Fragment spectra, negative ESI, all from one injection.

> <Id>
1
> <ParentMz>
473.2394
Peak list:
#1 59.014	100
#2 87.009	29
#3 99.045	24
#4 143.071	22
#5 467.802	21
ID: Best ion formula, uncertain: C23H37O10-. A better scan would help confirm this. Estimated probability 0.77. The spectrum may be mixed. tR 14.0 min. CE 30.
Annotated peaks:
  143.071: C7H11O3-
  99.045: C5H7O2-
  87.009: C3H3O3-
  59.014: C2H3O2-

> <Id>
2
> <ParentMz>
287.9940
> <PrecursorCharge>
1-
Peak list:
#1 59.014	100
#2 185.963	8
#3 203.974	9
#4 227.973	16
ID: Neutral losses: C2H4O2 to 227.973. Candidate ion formulas, none certain: C6H11NO8PS- (score 0.39, explains 77%). tR 14.0 min. CE 30.

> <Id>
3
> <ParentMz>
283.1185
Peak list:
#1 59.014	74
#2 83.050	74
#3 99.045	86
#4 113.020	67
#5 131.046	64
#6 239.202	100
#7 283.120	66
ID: Best ion formula, uncertain: C14H19O6-. A better scan would help confirm this. Estimated probability 0.88. The spectrum may be mixed. tR 14.0 min. CE 30.
Annotated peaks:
  283.120: C14H19O6- precursor
  99.045: C5H7O2-
  83.050: C5H7O-
  59.014: C2H3O2-

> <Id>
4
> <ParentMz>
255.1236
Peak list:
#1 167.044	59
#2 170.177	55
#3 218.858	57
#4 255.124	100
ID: Best ion formula, uncertain: C13H19O5-. A better scan would help confirm this. The spectrum may be mixed. tR 14.0 min. CE 30.

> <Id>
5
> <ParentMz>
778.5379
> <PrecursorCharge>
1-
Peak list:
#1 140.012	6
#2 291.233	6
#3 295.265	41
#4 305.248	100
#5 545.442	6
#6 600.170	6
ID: Ion C44H77NO8P-, likely [M-H]- of C44H78NO8P; structure open. Estimated probability 0.96. tR 14.0 min. CE 30.
Annotated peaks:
  305.248: C20H33O2-
  295.265: C19H35O2-
  291.233: C19H31O2-
  140.012: C2H7NO4P-

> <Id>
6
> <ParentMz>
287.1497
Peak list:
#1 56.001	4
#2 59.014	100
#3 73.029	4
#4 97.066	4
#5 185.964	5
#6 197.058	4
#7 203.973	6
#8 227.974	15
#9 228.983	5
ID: Best ion formula, uncertain: C14H23O6-. Estimated probability 0.57. The spectrum may be mixed. tR 14.1 min. CE 30.
Annotated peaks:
  97.066: C6H9O-
  73.029: C3H5O2-
  59.014: C2H3O2-

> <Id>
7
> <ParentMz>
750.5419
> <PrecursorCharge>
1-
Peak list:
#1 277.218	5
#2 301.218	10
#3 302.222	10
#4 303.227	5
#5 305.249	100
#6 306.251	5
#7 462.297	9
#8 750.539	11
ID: Ion C43H77NO7P-, likely [M-H]- of C43H78NO7P; structure open. Likely class: Glycerophospholipids. Estimated probability 0.89. tR 14.1 min. CE 30.
Annotated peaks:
  750.539: C43H77NO7P- precursor
  305.249: C20H33O2-
  277.218: C18H29O2-

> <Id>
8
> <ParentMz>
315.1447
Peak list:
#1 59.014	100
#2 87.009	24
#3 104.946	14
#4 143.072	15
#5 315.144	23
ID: Composition C15H23O7-; not identified further. A better scan would help confirm this. Estimated probability 0.93. tR 14.1 min. CE 30.
Annotated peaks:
  315.144: C15H23O7- precursor
  87.009: C3H3O3-
  59.014: C2H3O2-

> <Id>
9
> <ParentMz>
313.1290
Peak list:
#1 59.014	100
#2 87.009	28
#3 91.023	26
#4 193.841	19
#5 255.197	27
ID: Best ion formula, uncertain: C15H21O7-. A better scan would help confirm this. Estimated probability 0.83. The spectrum may be mixed. tR 14.1 min. CE 30.
Annotated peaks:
  87.009: C3H3O3-
  59.014: C2H3O2-

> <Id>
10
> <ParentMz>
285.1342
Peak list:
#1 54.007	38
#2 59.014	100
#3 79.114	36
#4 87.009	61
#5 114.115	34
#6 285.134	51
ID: Best ion formula, uncertain: C14H21O6-. Estimated probability 0.84. The spectrum may be mixed. tR 14.1 min. CE 30.
Annotated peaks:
  285.134: C14H21O6- precursor
  87.009: C3H3O3-
  59.014: C2H3O2-

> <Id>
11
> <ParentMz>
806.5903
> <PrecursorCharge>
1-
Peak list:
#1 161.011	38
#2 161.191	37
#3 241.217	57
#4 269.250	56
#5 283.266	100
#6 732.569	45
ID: Composition C43H85NO10P-; not identified further. tR 14.1 min. CE 30.

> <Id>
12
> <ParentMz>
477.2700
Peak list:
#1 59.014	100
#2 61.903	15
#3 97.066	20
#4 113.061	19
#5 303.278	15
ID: Best ion formula, uncertain: C23H41O10-. This ion alone may not settle the call. Estimated probability 0.82. The spectrum may be mixed. tR 14.1 min. CE 30.
Annotated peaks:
  113.061: C6H9O2-
  97.066: C6H9O-
  59.014: C2H3O2-

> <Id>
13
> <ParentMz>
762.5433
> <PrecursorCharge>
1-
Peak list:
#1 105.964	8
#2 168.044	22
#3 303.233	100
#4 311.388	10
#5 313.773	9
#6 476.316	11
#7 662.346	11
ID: Ion C44H77NO7P-, likely [M-H]- of C44H78NO7P; structure open. Estimated probability 0.75. tR 14.1 min. CE 30.
Annotated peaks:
  303.233: C20H31O2-
  168.044: C4H11NO4P-

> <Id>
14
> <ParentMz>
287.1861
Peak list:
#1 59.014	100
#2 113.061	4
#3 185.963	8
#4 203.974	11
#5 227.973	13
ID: Best ion formula, uncertain: C15H27O5-. This ion alone may not settle the call. Estimated probability 0.84. The spectrum may be mixed. tR 14.1 min. CE 30.
Annotated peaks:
  113.061: C6H9O2-
  59.014: C2H3O2-

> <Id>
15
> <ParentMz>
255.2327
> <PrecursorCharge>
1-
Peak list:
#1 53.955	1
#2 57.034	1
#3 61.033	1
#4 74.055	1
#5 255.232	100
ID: Best ion formula, uncertain: C16H31O2-. May be an in-source fragment. tR 14.1 min. CE 30.

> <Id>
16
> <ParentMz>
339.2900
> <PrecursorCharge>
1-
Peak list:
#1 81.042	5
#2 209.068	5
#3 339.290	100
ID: Best ion formula, uncertain: C21H39O3-. A better scan would help confirm this. tR 14.1 min. CE 30.

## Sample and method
Organism: Caenorhabditis elegans
Instrument: Thermo Orbitrap ID-X Tribrid
This injection: material: whole worms (day 1 adults); genotype: wild type; time: day 1 adult; medium: NGM plates with OP50, 51 mM NaCl; method: negative mode lipidomics, C18; sample source: C.Elegans tissue
Dataset: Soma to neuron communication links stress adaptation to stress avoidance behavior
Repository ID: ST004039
